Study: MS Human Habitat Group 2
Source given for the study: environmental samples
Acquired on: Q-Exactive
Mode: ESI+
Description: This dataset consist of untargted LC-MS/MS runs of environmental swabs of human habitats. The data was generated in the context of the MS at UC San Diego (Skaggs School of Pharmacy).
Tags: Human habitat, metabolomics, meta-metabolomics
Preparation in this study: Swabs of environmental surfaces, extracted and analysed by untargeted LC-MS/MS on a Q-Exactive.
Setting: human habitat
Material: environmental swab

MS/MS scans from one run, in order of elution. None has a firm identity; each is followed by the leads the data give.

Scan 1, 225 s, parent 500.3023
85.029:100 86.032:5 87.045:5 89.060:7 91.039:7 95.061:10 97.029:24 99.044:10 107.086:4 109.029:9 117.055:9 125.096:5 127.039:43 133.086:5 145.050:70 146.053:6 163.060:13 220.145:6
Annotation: Small ions: 127.039 C6H7O3+, 117.055 C5H9O3+, 109.029 C6H5O2+, 99.044 C5H7O2+, 97.029 C5H5O2+, 95.061 C5H7N2+, 91.039 C3H7O3+, 89.060 C4H9O2+, 87.045 C4H7O2+, 85.029 C4H5O2+. Ranked ion formulas (unconfirmed): C29H42NO6+ (score 0.15, explains 86%).

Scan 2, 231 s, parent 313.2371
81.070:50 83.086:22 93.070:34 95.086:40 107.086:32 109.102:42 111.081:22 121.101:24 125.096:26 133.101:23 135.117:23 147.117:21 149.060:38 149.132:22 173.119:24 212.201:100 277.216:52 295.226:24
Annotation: Likely formula C18H32O4 ([M+H]+, ion C18H33O4+).
Peak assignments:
  m/z 295.226 C18H31O3+
  m/z 277.216 C18H29O2+
  m/z 149.132 C11H17+
  m/z 149.060 C9H9O2+
  m/z 147.117 C11H15+
  m/z 135.117 C10H15+
  m/z 125.096 C8H13O+
  m/z 121.101 C9H13+
  m/z 111.081 C7H11O+
  m/z 109.102 C8H13+
  m/z 107.086 C8H11+
  m/z 95.086 C7H11+
  m/z 93.070 C7H9+
  m/z 83.086 C6H11+
  m/z 81.070 C6H9+

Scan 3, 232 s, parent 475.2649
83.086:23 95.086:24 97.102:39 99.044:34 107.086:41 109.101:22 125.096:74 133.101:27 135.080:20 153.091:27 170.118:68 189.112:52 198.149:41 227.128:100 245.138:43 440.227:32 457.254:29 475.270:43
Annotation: Losses from the precursor: H2O to 457.254, H2O + NH3 to 440.227. Ranked ion formulas (unconfirmed): C22H39N2O9+ (score 0.82, explains 100%). If right, neutral C22H38N2O9, [M+H]+. If C22H39N2O9+: fragment formulas: 457.254 C22H37N2O8+, 440.227 C22H34NO8+, 245.138 C12H21O5+, 227.128 C12H19O4+, 198.149 C11H20NO2+, 189.112 C9H17O4+, 170.118 C9H16NO2+, 153.091 C9H13O2+, 135.080 C9H11O+, 125.096 C8H13O+, 109.101 C8H13+, 107.086 C8H11+, 99.044 C5H7O2+, 97.102 C7H13+, 95.086 C7H11+, 83.086 C6H11+.

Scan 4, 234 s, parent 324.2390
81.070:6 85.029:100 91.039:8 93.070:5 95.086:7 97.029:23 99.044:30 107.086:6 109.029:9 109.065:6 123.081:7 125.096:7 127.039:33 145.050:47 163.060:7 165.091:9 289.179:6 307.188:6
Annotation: Small ions: 123.081 C8H11O+, 109.065 C7H9O+, 109.029 C6H5O2+, 107.086 C8H11+, 99.044 C5H7O2+, 97.029 C5H5O2+, 95.086 C7H11+, 93.070 C7H9+, 91.039 C3H7O3+, 85.029 C4H5O2+, 81.070 C6H9+.

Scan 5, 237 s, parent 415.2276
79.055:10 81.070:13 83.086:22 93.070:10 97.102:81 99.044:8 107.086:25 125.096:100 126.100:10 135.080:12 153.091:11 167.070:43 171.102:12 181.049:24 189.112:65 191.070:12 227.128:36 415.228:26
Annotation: Small ions: 171.102 C9H15O3+, 135.080 C9H11O+, 125.096 C8H13O+, 107.086 C8H11+, 99.044 C5H7O2+, 97.102 C7H13+, 93.070 C7H9+, 83.086 C6H11+, 81.070 C6H9+, 79.055 C6H7+.

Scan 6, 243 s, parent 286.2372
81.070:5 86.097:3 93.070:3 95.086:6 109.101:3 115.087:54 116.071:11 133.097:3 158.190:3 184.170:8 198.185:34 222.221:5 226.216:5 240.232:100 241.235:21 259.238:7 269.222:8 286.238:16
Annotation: Likely formula C16H31NO3 ([M+H]+, ion C16H32NO3+).
Peak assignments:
  m/z 286.238 precursor
  m/z 240.232 C15H30NO+
  m/z 226.216 C14H28NO+
  m/z 222.221 C15H28N+
  m/z 198.185 C12H24NO+
  m/z 184.170 C11H22NO+
  m/z 116.071 C5H10NO2+
  m/z 95.086 C7H11+
  m/z 81.070 C6H9+

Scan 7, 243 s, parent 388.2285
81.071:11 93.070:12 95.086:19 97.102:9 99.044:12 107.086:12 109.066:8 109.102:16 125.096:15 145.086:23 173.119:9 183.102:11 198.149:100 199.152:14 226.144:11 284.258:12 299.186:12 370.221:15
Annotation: Small ions: 125.096 C8H13O+, 109.102 C8H13+, 107.086 C8H11+, 99.044 C5H7O2+, 97.102 C7H13+, 95.086 C7H11+, 93.070 C7H9+, 81.071 C6H9+.

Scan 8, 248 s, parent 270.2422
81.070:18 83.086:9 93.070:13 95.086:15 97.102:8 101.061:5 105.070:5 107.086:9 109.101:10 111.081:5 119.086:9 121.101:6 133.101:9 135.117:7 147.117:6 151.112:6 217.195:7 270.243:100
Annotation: Tentative composition C16H32NO2+.
Peak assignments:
  m/z 270.243 precursor
  m/z 217.195 C16H25+
  m/z 147.117 C11H15+
  m/z 135.117 C10H15+
  m/z 121.101 C9H13+
  m/z 119.086 C9H11+
  m/z 111.081 C7H11O+
  m/z 109.101 C8H13+
  m/z 107.086 C8H11+
  m/z 105.070 C8H9+
  m/z 97.102 C7H13+
  m/z 95.086 C7H11+
  m/z 93.070 C7H9+
  m/z 83.086 C6H11+
  m/z 81.070 C6H9+

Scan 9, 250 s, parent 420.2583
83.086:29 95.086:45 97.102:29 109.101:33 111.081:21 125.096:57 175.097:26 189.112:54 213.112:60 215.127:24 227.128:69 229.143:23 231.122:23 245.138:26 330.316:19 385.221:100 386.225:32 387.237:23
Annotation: Tentative composition C20H38NO8+.
Peak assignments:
  m/z 385.221 C20H33O7+
  m/z 245.138 C12H21O5+
  m/z 231.122 C11H19O5+
  m/z 229.143 C12H21O4+
  m/z 227.128 C12H19O4+
  m/z 215.127 C11H19O4+
  m/z 213.112 C11H17O4+
  m/z 189.112 C9H17O4+
  m/z 175.097 C8H15O4+
  m/z 125.096 C8H13O+
  m/z 111.081 C7H11O+
  m/z 109.101 C8H13+
  m/z 97.102 C7H13+
  m/z 95.086 C7H11+
  m/z 83.086 C6H11+

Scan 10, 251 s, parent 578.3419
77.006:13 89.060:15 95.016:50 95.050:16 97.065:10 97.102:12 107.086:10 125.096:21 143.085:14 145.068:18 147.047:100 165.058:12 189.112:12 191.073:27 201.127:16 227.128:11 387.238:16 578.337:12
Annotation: Small ions: 143.085 C11H11+, 125.096 C8H13O+, 107.086 C8H11+, 97.102 C7H13+, 97.065 C6H9O+, 95.050 C6H7O+, 89.060 C4H9O2+.

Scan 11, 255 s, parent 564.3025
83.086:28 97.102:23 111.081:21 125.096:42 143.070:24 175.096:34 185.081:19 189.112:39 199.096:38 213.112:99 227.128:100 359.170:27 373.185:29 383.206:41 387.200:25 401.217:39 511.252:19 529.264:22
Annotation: Likely formula C26H42O12 ([M+NH4]+, ion C26H46NO12+).
Peak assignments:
  m/z 529.264 C26H41O11+
  m/z 511.252 C26H39O10+
  m/z 401.217 C20H33O8+
  m/z 387.200 C19H31O8+
  m/z 383.206 C20H31O7+
  m/z 373.185 C18H29O8+
  m/z 359.170 C17H27O8+
  m/z 227.128 C12H19O4+
  m/z 213.112 C11H17O4+
  m/z 199.096 C10H15O4+
  m/z 189.112 C9H17O4+
  m/z 185.081 C9H13O4+
  m/z 175.096 C8H15O4+
  m/z 143.070 C7H11O3+
  m/z 125.096 C8H13O+
  m/z 111.081 C7H11O+
  m/z 97.102 C7H13+
  m/z 83.086 C6H11+

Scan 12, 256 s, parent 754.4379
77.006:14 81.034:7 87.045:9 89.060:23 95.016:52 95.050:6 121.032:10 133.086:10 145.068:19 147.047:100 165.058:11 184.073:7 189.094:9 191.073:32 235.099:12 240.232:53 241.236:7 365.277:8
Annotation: Small ions: 95.050 C6H7O+, 89.060 C4H9O2+, 87.045 C4H7O2+, 81.034 C5H5O+.

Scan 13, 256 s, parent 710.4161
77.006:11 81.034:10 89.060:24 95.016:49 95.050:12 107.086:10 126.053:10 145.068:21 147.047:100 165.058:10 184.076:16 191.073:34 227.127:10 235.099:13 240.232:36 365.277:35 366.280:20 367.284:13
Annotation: Small ions: 107.086 C8H11+, 95.050 C6H7O+, 89.060 C4H9O2+, 81.034 C5H5O+.

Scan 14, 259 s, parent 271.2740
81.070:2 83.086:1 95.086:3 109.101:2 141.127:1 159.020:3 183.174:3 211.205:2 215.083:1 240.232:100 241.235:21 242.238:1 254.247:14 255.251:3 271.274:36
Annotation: [M+H]+ of C16H34N2O; a weak lead is N-[3-(methylamino)propyl]dodecanamide, CCCCCCCCCCCC(=O)NCCCNC or something close to it.
Possible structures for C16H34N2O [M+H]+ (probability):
  65% N-[3-(methylamino)propyl]dodecanamide, CCCCCCCCCCCC(=O)NCCCNC
  35% something else
Peak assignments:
  m/z 271.274 precursor
  m/z 254.247 C16H32NO+
  m/z 240.232 C15H30NO+

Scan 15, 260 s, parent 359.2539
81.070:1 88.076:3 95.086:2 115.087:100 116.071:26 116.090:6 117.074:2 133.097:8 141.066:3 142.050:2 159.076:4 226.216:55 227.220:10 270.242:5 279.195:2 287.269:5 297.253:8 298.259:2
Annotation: Ranked ion formulas (unconfirmed): C18H35N2O5+ (score 0.54, explains 85%). If right, neutral C18H34N2O5, [M+H]+. If C18H35N2O5+: main product ions: 297.253 C17H33N2O2+, 287.269 C16H35N2O2+, 270.242 C16H32NO2+, 226.216 C14H28NO+, 159.076 C6H11N2O3+, 116.071 C5H10NO2+, 115.087 C5H11N2O+.

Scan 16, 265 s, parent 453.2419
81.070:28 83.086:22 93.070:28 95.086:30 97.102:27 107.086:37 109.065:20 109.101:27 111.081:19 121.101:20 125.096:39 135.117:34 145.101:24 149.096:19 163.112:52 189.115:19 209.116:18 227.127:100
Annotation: Possibly a dimer of the ion at 227.127. Small ions: 149.096 C10H13O+, 145.101 C11H13+, 135.117 C10H15+, 125.096 C8H13O+, 121.101 C9H13+, 111.081 C7H11O+, 109.101 C8H13+, 109.065 C7H9O+, 107.086 C8H11+, 97.102 C7H13+, 95.086 C7H11+, 93.070 C7H9+, 83.086 C6H11+, 81.070 C6H9+. Ranked ion formulas (unconfirmed): C23H37N2O5S+ (score 0.24, explains 96%).

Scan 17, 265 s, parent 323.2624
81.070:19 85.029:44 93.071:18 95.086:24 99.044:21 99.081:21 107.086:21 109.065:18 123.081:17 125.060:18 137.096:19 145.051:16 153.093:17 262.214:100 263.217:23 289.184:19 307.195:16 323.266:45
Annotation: Small ions: 123.081 C8H11O+, 109.065 C7H9O+, 107.086 C8H11+, 99.081 C6H11O+, 99.044 C5H7O2+, 95.086 C7H11+, 85.029 C4H5O2+, 81.070 C6H9+.

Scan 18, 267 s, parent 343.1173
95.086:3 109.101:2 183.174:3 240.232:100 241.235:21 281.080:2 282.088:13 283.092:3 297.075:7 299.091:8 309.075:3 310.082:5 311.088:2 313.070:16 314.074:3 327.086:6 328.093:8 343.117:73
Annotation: Likely formula C19H18O6 ([M+H]+, ion C19H19O6+). Some main peaks are unassigned, so the spectrum may be mixed.

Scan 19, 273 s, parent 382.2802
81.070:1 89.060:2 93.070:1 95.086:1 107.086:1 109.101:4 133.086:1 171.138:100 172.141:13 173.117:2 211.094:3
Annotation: Tentatively CCCCCCCC(=O)OCCOCCOCCOCCOCCO (C18H36O7, [M+NH4]+). Class: Fatty Acyls.
Possible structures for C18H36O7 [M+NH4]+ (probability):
  69% CCCCCCCC(=O)OCCOCCOCCOCCOCCO
  31% something else
Peak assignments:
  m/z 171.138 C10H19O2+
  m/z 109.101 C8H13+

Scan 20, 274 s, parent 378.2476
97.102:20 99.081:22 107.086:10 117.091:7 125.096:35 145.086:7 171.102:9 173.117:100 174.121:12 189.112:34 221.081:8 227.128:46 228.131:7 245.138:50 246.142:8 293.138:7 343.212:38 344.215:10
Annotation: Tentative composition C18H36NO7+.
Peak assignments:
  m/z 343.212 C18H31O6+
  m/z 245.138 C12H21O5+
  m/z 189.112 C9H17O4+
  m/z 173.117 C9H17O3+
  m/z 171.102 C9H15O3+
  m/z 145.086 C7H13O3+
  m/z 125.096 C8H13O+
  m/z 117.091 C6H13O2+
  m/z 107.086 C8H11+
  m/z 99.081 C6H11O+
  m/z 97.102 C7H13+

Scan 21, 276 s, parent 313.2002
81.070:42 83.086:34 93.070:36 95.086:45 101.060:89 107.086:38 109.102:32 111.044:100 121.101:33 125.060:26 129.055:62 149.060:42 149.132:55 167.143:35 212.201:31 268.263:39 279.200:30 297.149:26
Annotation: Ion formula C17H29O5+; adduct and structure open. A better scan would help confirm this.
Peak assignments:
  m/z 167.143 C11H19O+
  m/z 149.132 C11H17+
  m/z 149.060 C9H9O2+
  m/z 129.055 C6H9O3+
  m/z 125.060 C7H9O2+
  m/z 121.101 C9H13+
  m/z 111.044 C6H7O2+
  m/z 109.102 C8H13+
  m/z 107.086 C8H11+
  m/z 101.060 C5H9O2+
  m/z 95.086 C7H11+
  m/z 93.070 C7H9+
  m/z 83.086 C6H11+
  m/z 81.070 C6H9+

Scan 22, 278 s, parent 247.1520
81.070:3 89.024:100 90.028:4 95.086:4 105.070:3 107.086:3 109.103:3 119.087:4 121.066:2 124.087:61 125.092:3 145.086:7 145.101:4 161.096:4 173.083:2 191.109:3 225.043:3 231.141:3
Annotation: Small ions: 124.087 C6H10N3+.

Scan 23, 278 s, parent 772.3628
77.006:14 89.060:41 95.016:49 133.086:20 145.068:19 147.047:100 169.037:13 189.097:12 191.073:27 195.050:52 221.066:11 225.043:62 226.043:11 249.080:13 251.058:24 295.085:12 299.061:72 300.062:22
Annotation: Small ions: 89.060 C4H9O2+.

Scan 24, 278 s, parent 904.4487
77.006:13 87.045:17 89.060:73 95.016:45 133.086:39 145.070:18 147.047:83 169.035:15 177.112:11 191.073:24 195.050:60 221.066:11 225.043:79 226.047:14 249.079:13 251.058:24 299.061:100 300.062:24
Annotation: Small ions: 89.060 C4H9O2+, 87.045 C4H7O2+.

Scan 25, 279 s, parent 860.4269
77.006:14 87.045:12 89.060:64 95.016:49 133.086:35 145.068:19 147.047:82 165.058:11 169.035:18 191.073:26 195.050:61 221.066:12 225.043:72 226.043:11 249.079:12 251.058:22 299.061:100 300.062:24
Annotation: Small ions: 89.060 C4H9O2+, 87.045 C4H7O2+.
